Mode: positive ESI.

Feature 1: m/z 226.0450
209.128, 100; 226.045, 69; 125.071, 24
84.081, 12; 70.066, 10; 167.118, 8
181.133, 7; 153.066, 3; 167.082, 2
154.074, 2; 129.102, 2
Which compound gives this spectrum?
No confident formula. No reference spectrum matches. Retention 17 s.

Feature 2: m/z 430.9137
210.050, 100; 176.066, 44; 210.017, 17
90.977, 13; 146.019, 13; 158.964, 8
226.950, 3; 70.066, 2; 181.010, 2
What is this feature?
Probably not a sample metabolite as such: salt cluster ion, C6H6O12Na7+. This scan alone may not settle the call. Retention 16 s.

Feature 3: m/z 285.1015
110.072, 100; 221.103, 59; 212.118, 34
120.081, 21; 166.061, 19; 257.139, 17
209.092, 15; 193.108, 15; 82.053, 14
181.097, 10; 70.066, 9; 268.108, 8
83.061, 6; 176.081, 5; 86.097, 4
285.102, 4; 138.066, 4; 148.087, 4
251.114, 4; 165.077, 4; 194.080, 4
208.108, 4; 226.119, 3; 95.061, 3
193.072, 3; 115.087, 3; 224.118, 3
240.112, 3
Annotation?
Assigned ions: 221.103 C10H13N4O2+, 209.092 C10H13N2O3+, 193.108 C9H13N4O+, 166.061 C7H8N3O2+, 120.081 C8H10N+, 110.072 C5H8N3+. Ion C11H17N4O3S+, likely [M+H]+ of C11H16N4O3S; structure open. Retention 16 s.
Possible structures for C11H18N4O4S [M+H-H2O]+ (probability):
  CS(=O)CCC(NC(=O)C(N)Cc1cnc[nH]1)C(=O)O (14%)
  CS(=O)CCC(N)C(=O)NC(Cc1cnc[nH]1)C(=O)O (in silico) (4%)
  other (82%)

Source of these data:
Listed for the study as a whole: Botrytis cinerea, Bacillus subtilis
MS platform: Q Exactive HF
Study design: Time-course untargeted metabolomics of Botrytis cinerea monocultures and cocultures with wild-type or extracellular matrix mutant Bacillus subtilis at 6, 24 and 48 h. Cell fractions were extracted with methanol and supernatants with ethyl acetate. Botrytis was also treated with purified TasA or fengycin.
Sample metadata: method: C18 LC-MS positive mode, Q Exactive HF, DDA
Dataset: Botrytis-Bacillus - Interaction
